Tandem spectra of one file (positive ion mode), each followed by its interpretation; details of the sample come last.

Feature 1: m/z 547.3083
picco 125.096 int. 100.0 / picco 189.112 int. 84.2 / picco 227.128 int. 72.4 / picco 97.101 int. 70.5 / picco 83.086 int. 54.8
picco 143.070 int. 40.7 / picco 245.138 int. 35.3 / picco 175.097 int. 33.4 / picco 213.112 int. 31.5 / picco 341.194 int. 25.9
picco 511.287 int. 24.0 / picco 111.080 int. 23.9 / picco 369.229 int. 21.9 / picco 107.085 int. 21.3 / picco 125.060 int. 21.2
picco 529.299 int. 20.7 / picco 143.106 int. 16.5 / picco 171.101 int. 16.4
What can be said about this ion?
Best ion formula, uncertain: C27H47O11+. Elutes at 4.8 min.
Peaks:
- 83.086 C6H11+
- 97.101 C7H13+
- 107.085 C8H11+
- 111.080 C7H11O+
- 125.060 C7H9O2+
- 143.070 C7H11O3+
- 143.106 C8H15O2+
- 171.101 C9H15O3+
- 175.097 C8H15O4+
- 189.112 C9H17O4+
- 213.112 C11H17O4+
- 227.128 C12H19O4+
- 245.138 C12H21O5+
- 341.194 C18H29O6+
- 529.299 C27H45O10+

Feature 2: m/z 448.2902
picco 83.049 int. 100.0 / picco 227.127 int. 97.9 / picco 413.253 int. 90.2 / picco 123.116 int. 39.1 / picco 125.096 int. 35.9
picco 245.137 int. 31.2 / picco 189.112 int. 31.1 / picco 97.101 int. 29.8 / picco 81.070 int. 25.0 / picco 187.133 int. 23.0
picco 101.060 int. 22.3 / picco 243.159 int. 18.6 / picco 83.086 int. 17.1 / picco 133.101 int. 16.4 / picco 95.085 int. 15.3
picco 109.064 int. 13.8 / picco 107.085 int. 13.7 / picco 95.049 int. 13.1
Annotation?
Best ion formula, uncertain: C22H42NO8+. Elutes at 4.8 min.
Peaks:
- 81.070 C6H9+
- 83.049 C5H7O+
- 83.086 C6H11+
- 95.049 C6H7O+
- 95.085 C7H11+
- 97.101 C7H13+
- 101.060 C5H9O2+
- 107.085 C8H11+
- 109.064 C7H9O+
- 123.116 C9H15+
- 133.101 C10H13+
- 187.133 C10H19O3+
- 189.112 C9H17O4+
- 227.127 C12H19O4+
- 243.159 C13H23O4+
- 245.137 C12H21O5+
- 413.253 C22H37O7+

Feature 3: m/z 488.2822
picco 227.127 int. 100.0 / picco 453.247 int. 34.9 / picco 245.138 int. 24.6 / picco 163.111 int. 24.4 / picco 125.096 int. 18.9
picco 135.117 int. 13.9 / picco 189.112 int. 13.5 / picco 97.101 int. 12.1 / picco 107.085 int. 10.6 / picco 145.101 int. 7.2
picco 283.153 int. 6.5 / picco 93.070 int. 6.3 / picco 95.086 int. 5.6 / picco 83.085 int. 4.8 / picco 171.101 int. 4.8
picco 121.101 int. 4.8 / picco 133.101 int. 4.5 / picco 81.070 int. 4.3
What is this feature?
Small ions: 163.111 C11H15O+, 145.101 C11H13+, 135.117 C10H15+, 107.085 C8H11+, 97.101 C7H13+, 95.086 C7H11+, 93.070 C7H9+. No formula scored well. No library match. Elutes at 4.8 min.

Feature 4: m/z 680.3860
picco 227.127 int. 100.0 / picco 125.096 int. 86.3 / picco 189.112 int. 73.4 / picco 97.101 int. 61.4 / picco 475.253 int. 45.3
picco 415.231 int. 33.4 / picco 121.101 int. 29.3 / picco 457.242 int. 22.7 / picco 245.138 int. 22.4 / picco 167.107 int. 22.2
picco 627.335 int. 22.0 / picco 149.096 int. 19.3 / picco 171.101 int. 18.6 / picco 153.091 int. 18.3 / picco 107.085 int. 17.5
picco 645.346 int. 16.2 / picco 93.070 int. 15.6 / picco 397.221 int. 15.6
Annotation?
Best ion formula, uncertain: C32H58NO14+. Elutes at 4.8 min.
Peaks:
- 93.070 C7H9+
- 97.101 C7H13+
- 107.085 C8H11+
- 121.101 C9H13+
- 149.096 C10H13O+
- 153.091 C9H13O2+
- 167.107 C10H15O2+
- 171.101 C9H15O3+
- 189.112 C9H17O4+
- 227.127 C12H19O4+
- 245.138 C12H21O5+
- 397.221 C21H33O7+
- 415.231 C21H35O8+
- 457.242 C23H37O9+
- 475.253 C23H39O10+
- 627.335 C32H51O12+
- 645.346 C32H53O13+

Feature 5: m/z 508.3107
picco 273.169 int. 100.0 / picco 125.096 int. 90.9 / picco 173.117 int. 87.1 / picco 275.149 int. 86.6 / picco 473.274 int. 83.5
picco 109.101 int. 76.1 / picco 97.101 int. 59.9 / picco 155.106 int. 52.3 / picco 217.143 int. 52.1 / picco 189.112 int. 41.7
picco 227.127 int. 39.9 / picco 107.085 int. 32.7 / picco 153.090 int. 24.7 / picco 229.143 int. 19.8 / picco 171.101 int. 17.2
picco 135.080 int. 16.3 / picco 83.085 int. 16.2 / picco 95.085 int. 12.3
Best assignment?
C24H46NO10+; most likely C24H42O10 as [M+NH4]+. No structure assigned. Confidence 0.86. Elutes at 4.8 min.
Peaks:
- 83.085 C6H11+
- 95.085 C7H11+
- 97.101 C7H13+
- 107.085 C8H11+
- 109.101 C8H13+
- 153.090 C9H13O2+
- 155.106 C9H15O2+
- 171.101 C9H15O3+
- 173.117 C9H17O3+
- 189.112 C9H17O4+
- 217.143 C11H21O4+
- 227.127 C12H19O4+
- 229.143 C12H21O4+
- 273.169 C14H25O5+
- 275.149 C13H23O6+
- 473.274 C24H41O9+

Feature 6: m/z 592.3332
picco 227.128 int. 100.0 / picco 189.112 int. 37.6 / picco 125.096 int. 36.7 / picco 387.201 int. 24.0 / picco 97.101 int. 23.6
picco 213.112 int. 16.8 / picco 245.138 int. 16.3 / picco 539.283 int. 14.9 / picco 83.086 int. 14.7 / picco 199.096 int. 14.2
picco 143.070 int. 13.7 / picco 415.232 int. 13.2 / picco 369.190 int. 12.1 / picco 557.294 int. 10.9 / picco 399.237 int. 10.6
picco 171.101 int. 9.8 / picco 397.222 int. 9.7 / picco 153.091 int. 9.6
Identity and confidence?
Best ion formula, uncertain: C28H50NO12+. Elutes at 4.9 min.
Peaks:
- 83.086 C6H11+
- 97.101 C7H13+
- 143.070 C7H11O3+
- 153.091 C9H13O2+
- 171.101 C9H15O3+
- 189.112 C9H17O4+
- 199.096 C10H15O4+
- 213.112 C11H17O4+
- 227.128 C12H19O4+
- 245.138 C12H21O5+
- 369.190 C19H29O7+
- 387.201 C19H31O8+
- 397.222 C21H33O7+
- 399.237 C21H35O7+
- 415.232 C21H35O8+
- 539.283 C28H43O10+
- 557.294 C28H45O11+

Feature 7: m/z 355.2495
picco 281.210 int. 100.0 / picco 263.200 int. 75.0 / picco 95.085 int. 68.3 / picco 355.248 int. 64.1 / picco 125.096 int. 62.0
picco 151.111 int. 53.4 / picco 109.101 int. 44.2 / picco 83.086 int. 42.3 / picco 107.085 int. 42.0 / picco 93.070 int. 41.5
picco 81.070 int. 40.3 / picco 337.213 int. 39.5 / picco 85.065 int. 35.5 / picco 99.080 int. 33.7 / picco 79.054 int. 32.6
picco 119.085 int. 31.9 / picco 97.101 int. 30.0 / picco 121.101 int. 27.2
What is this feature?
C20H35O5+; most likely C20H34O5 as [M+H]+. No structure assigned. Confidence 0.79. Elutes at 4.9 min.
Peaks:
- 79.054 C6H7+
- 81.070 C6H9+
- 83.086 C6H11+
- 85.065 C5H9O+
- 93.070 C7H9+
- 95.085 C7H11+
- 97.101 C7H13+
- 99.080 C6H11O+
- 107.085 C8H11+
- 109.101 C8H13+
- 119.085 C9H11+
- 121.101 C9H13+
- 151.111 C10H15O+
- 263.200 C17H27O2+
- 281.210 C17H29O3+
- 355.248 C20H35O5+ precursor

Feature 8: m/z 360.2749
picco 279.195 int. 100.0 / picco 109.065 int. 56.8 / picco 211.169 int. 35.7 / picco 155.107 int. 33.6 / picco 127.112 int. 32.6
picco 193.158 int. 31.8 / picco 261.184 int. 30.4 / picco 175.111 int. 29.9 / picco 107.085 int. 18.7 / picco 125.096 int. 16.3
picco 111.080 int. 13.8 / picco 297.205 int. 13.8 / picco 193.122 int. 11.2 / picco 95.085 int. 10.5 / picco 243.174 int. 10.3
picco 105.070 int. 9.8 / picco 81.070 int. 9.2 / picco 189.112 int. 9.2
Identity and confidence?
Candidate ion formulas, none certain: C19H38NO5+ (score 0.72, explains 100%). Under C19H38NO5+: peaks explained: 297.205 C17H29O4+, 279.195 C17H27O3+, 261.184 C17H25O2+, 243.174 C17H23O+, 211.169 C13H23O2+, 193.158 C13H21O+, 193.122 C12H17O2+, 189.112 C9H17O4+, 175.111 C12H15O+, 155.107 C9H15O2+, 127.112 C8H15O+, 111.080 C7H11O+, 109.065 C7H9O+, 107.085 C8H11+, 105.070 C8H9+, 95.085 C7H11+, 81.070 C6H9+. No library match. Elutes at 4.9 min.

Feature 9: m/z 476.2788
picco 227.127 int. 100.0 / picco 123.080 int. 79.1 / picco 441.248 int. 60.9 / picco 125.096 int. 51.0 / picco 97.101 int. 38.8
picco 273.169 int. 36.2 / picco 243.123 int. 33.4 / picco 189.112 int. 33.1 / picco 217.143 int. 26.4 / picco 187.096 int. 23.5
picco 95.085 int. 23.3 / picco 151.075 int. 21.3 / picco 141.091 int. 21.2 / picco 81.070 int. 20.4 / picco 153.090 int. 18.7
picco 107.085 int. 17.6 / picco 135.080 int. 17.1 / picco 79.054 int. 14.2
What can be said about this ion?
Small ions: 141.091 C8H13O2+, 123.080 C8H11O+, 107.085 C8H11+, 97.101 C7H13+, 95.085 C7H11+, 81.070 C6H9+, 79.054 C6H7+. No formula scored well. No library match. Elutes at 5.0 min.

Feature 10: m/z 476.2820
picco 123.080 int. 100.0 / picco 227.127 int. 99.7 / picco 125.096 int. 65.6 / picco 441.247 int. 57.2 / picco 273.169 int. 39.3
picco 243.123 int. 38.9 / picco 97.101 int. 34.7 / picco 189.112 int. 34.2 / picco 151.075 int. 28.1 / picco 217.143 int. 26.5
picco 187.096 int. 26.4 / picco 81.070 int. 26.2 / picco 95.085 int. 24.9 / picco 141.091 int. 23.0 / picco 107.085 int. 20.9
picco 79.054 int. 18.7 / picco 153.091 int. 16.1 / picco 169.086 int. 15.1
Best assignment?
Small ions: 141.091 C8H13O2+, 123.080 C8H11O+, 107.085 C8H11+, 97.101 C7H13+, 95.085 C7H11+, 81.070 C6H9+, 79.054 C6H7+. No formula scored well. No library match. Elutes at 5.0 min.

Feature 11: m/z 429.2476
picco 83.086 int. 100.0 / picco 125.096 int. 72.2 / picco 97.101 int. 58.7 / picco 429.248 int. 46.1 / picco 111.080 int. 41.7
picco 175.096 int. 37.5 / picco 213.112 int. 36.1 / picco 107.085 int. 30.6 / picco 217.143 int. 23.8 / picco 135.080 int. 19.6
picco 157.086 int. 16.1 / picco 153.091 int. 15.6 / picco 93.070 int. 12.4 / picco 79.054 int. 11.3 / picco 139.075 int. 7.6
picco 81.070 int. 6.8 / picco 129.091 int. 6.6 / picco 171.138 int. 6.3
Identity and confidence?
Best ion formula, uncertain: C22H37O8+. Confidence 0.80. Elutes at 5.0 min.
Peaks:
- 79.054 C6H7+
- 81.070 C6H9+
- 83.086 C6H11+
- 93.070 C7H9+
- 97.101 C7H13+
- 107.085 C8H11+
- 111.080 C7H11O+
- 129.091 C7H13O2+
- 139.075 C8H11O2+
- 153.091 C9H13O2+
- 157.086 C8H13O3+
- 171.138 C10H19O2+
- 175.096 C8H15O4+
- 213.112 C11H17O4+
- 217.143 C11H21O4+
- 429.248 C22H37O8+ precursor

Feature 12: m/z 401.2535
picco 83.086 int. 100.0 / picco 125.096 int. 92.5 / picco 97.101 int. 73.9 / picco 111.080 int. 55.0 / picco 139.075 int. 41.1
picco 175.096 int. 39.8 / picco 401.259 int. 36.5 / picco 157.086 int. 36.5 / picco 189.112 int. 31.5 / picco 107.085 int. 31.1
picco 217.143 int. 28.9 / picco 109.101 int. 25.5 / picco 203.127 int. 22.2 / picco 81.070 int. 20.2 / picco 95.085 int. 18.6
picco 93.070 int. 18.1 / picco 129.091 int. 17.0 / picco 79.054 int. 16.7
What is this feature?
Candidate ion formulas, none certain: C21H37O7+ (score 0.83, explains 100%). If right, neutral C21H36O7, [M+H]+. Under C21H37O7+: main product ions: 217.143 C11H21O4+, 203.127 C10H19O4+, 189.112 C9H17O4+, 175.096 C8H15O4+, 157.086 C8H13O3+, 139.075 C8H11O2+, 129.091 C7H13O2+, 111.080 C7H11O+, 109.101 C8H13+, 107.085 C8H11+, 97.101 C7H13+, 95.085 C7H11+, 93.070 C7H9+, 83.086 C6H11+, 81.070 C6H9+, 79.054 C6H7+. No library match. Elutes at 5.1 min.

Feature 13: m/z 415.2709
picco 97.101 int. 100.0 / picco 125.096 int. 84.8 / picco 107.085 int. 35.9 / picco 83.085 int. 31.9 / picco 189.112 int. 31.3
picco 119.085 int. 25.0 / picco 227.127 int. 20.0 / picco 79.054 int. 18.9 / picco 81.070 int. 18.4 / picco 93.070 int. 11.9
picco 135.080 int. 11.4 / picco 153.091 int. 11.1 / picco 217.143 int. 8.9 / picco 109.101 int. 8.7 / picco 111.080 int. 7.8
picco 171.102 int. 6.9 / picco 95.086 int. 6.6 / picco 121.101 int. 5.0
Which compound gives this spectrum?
Small ions: 171.102 C9H15O3+, 153.091 C9H13O2+, 121.101 C9H13+, 119.085 C9H11+, 111.080 C7H11O+, 109.101 C8H13+, 107.085 C8H11+, 97.101 C7H13+, 95.086 C7H11+, 93.070 C7H9+, 83.085 C6H11+, 81.070 C6H9+, 79.054 C6H7+. No formula scored well. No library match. Elutes at 5.1 min.

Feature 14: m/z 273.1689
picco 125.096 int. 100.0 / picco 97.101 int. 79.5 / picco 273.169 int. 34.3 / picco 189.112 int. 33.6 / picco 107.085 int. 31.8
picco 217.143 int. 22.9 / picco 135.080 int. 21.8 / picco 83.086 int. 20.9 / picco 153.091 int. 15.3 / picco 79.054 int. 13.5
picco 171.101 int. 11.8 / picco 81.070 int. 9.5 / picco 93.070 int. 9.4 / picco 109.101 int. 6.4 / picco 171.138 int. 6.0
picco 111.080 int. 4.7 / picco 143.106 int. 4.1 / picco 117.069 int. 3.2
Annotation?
C14H25O5+; most likely C14H24O5 as [M+H]+. No structure assigned. Confidence 0.84. Elutes at 5.1 min.
Peaks:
- 79.054 C6H7+
- 81.070 C6H9+
- 83.086 C6H11+
- 93.070 C7H9+
- 97.101 C7H13+
- 107.085 C8H11+
- 109.101 C8H13+
- 111.080 C7H11O+
- 143.106 C8H15O2+
- 153.091 C9H13O2+
- 171.101 C9H15O3+
- 171.138 C10H19O2+
- 189.112 C9H17O4+
- 217.143 C11H21O4+
- 273.169 C14H25O5+ precursor

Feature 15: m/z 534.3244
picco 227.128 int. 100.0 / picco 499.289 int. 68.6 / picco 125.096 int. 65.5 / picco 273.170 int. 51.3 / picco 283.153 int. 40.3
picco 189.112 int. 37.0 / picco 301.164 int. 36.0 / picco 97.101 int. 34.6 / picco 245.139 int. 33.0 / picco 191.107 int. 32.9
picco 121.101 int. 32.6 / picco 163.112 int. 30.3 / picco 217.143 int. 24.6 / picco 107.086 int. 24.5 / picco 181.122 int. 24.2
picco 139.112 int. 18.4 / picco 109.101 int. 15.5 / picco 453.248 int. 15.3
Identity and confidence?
Precursor loses H2O + NH3 to 499.289. Small ions: 163.112 C11H15O+, 139.112 C9H15O+, 121.101 C9H13+, 109.101 C8H13+, 107.086 C8H11+, 97.101 C7H13+. Candidate ion formulas, none certain: C26H48NO10+ (score 0.20, explains 100%). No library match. Elutes at 5.2 min.

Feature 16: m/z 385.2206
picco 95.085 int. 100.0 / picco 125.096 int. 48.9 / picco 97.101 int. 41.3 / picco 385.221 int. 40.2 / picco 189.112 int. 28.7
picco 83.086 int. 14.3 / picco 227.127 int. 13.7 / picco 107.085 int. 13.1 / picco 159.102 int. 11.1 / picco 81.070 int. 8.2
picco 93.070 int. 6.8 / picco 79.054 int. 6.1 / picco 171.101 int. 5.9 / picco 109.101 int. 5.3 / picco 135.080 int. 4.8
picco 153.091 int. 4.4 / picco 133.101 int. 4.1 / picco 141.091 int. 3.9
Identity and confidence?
Candidate ion formulas, none certain: C20H33O7+ (score 0.56, explains 100%). Under C20H33O7+: fragments: 227.127 C12H19O4+, 189.112 C9H17O4+, 171.101 C9H15O3+, 159.102 C8H15O3+, 153.091 C9H13O2+, 133.101 C10H13+, 109.101 C8H13+, 107.085 C8H11+, 97.101 C7H13+, 95.085 C7H11+, 93.070 C7H9+, 83.086 C6H11+, 81.070 C6H9+, 79.054 C6H7+. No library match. Elutes at 5.2 min.

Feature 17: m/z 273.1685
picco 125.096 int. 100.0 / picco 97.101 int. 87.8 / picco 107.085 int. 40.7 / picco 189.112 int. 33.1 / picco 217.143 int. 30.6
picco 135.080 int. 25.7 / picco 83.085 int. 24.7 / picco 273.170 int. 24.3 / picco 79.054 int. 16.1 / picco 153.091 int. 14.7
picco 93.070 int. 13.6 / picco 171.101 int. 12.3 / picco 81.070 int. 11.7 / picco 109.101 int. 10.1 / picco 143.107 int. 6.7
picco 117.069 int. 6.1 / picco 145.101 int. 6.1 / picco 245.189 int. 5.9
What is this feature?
C14H25O5+; most likely C14H24O5 as [M+H]+. No structure assigned. Confidence 0.83. Elutes at 5.2 min.
Peaks:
- 79.054 C6H7+
- 81.070 C6H9+
- 83.085 C6H11+
- 93.070 C7H9+
- 97.101 C7H13+
- 107.085 C8H11+
- 109.101 C8H13+
- 117.069 C9H9+
- 143.107 C8H15O2+
- 145.101 C11H13+
- 153.091 C9H13O2+
- 171.101 C9H15O3+
- 189.112 C9H17O4+
- 217.143 C11H21O4+
- 273.170 C14H25O5+ precursor

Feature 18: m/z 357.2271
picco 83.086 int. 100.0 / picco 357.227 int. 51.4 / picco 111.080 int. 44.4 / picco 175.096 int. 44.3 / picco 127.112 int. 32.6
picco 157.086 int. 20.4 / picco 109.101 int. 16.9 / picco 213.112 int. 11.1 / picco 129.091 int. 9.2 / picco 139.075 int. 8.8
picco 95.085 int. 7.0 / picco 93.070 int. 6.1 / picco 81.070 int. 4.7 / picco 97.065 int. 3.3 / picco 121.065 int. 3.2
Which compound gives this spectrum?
Best ion formula, uncertain: C19H33O6+. A better scan would help confirm this. Confidence 0.82. Elutes at 5.3 min.
Peaks:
- 81.070 C6H9+
- 83.086 C6H11+
- 93.070 C7H9+
- 95.085 C7H11+
- 109.101 C8H13+
- 111.080 C7H11O+
- 127.112 C8H15O+
- 129.091 C7H13O2+
- 139.075 C8H11O2+
- 157.086 C8H13O3+
- 175.096 C8H15O4+
- 213.112 C11H17O4+
- 357.227 C19H33O6+ precursor

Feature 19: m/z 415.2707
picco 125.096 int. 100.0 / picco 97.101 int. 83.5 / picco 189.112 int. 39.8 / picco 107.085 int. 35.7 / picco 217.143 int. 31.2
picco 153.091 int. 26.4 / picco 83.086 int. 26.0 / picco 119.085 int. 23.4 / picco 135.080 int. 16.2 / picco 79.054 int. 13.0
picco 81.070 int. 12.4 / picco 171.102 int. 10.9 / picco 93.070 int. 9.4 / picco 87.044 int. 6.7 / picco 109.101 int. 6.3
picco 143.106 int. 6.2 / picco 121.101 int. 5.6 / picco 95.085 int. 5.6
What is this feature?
Small ions: 171.102 C9H15O3+, 143.106 C8H15O2+, 121.101 C9H13+, 119.085 C9H11+, 109.101 C8H13+, 107.085 C8H11+, 97.101 C7H13+, 95.085 C7H11+, 93.070 C7H9+, 87.044 C4H7O2+, 83.086 C6H11+, 81.070 C6H9+, 79.054 C6H7+. No formula scored well. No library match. Elutes at 5.3 min.

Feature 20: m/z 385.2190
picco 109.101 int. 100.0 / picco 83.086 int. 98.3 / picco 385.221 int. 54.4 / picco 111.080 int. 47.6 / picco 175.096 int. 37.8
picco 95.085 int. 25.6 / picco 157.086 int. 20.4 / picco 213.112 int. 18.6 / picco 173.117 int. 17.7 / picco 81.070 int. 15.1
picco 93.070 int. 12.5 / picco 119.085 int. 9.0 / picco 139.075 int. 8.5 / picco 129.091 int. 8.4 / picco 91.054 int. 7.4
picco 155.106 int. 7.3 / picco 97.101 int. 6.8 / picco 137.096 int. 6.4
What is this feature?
Small ions: 173.117 C9H17O3+, 157.086 C8H13O3+, 129.091 C7H13O2+, 119.085 C9H11+, 111.080 C7H11O+, 109.101 C8H13+, 97.101 C7H13+, 95.085 C7H11+, 93.070 C7H9+, 91.054 C7H7+, 83.086 C6H11+, 81.070 C6H9+. Candidate ion formulas, none certain: C18H34NaO7+ (score 0.15, explains 100%). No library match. Elutes at 5.3 min.

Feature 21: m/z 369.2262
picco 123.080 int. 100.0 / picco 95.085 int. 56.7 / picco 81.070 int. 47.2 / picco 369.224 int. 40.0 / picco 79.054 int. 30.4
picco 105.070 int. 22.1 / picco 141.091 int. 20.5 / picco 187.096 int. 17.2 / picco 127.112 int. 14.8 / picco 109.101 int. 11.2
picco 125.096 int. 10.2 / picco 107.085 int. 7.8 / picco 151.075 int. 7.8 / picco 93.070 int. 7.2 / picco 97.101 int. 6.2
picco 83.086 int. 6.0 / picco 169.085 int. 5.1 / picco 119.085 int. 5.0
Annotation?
Best ion formula, uncertain: C20H33O6+. Another ion of the same compound would help confirm this. Confidence 0.90. Elutes at 5.4 min.
Peaks:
- 79.054 C6H7+
- 81.070 C6H9+
- 83.086 C6H11+
- 93.070 C7H9+
- 95.085 C7H11+
- 97.101 C7H13+
- 105.070 C8H9+
- 107.085 C8H11+
- 109.101 C8H13+
- 119.085 C9H11+
- 123.080 C8H11O+
- 127.112 C8H15O+
- 141.091 C8H13O2+
- 151.075 C9H11O2+
- 169.085 C9H13O3+
- 187.096 C9H15O4+
- 369.224 C20H33O6+ precursor

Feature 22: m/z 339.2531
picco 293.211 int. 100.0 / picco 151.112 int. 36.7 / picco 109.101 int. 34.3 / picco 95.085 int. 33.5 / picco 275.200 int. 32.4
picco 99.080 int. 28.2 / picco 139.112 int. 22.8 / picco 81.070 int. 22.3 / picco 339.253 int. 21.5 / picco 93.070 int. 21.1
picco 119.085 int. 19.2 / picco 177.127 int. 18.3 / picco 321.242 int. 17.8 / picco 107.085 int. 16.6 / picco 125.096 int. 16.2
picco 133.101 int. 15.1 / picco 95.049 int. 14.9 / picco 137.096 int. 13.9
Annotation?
A weak lead: FA 18:3;O2 ethyl ester, C20H34O4, [M+H]+. Confidence 0.51. Elutes at 5.5 min.
Peaks:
- 81.070 C6H9+
- 93.070 C7H9+
- 95.049 C6H7O+
- 95.085 C7H11+
- 99.080 C6H11O+
- 107.085 C8H11+
- 109.101 C8H13+
- 119.085 C9H11+
- 133.101 C10H13+
- 137.096 C9H13O+
- 139.112 C9H15O+
- 151.112 C10H15O+
- 177.127 C12H17O+
- 275.200 C18H27O2+
- 293.211 C18H29O3+
- 321.242 C20H33O3+
- 339.253 C20H35O4+ precursor

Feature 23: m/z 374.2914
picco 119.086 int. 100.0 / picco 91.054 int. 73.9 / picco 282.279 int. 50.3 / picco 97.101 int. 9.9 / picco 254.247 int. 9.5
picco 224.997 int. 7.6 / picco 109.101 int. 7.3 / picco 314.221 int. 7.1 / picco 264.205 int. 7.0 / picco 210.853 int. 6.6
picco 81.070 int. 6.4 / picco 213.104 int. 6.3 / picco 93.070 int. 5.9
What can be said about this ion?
Best ion formula, uncertain: C20H40NO5+. A better scan would help confirm this. Confidence 0.55. Elutes at 5.5 min.
Peaks:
- 81.070 C6H9+
- 91.054 C7H7+
- 93.070 C7H9+
- 97.101 C7H13+
- 109.101 C8H13+
- 119.086 C9H11+
- 254.247 C16H32NO+
- 282.279 C18H36NO+

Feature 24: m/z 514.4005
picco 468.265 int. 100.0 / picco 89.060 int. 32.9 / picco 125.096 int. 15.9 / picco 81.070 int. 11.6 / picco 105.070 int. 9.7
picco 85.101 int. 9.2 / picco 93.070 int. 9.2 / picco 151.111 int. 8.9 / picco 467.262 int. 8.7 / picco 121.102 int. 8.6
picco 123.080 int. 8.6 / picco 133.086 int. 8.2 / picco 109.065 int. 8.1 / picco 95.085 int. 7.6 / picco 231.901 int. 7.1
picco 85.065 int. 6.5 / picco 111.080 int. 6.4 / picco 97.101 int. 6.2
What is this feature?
Small ions: 133.086 C6H13O3+, 121.102 C9H13+, 111.080 C7H11O+, 109.065 C7H9O+, 105.070 C8H9+, 97.101 C7H13+, 95.085 C7H11+, 93.070 C7H9+, 89.060 C4H9O2+, 85.101 C6H13+, 85.065 C5H9O+, 81.070 C6H9+. No formula scored well. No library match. Elutes at 5.6 min.

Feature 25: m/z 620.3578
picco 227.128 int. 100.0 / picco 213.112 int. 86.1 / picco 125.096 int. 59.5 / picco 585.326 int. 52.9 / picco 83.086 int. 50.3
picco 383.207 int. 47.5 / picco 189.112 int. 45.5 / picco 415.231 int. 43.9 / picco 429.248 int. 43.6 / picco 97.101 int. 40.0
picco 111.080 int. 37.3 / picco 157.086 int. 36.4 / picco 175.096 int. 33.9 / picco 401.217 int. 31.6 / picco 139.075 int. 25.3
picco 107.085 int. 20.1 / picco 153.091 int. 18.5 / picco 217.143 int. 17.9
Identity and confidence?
Small ions: 157.086 C8H13O3+, 111.080 C7H11O+, 107.085 C8H11+, 97.101 C7H13+, 83.086 C6H11+. No formula scored well. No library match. Elutes at 5.6 min.

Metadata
Study organism: Homo sapiens
Acquired on: Q Exactive
Sample: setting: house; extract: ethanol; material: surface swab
Data set: Homechem LCMS data
Tags: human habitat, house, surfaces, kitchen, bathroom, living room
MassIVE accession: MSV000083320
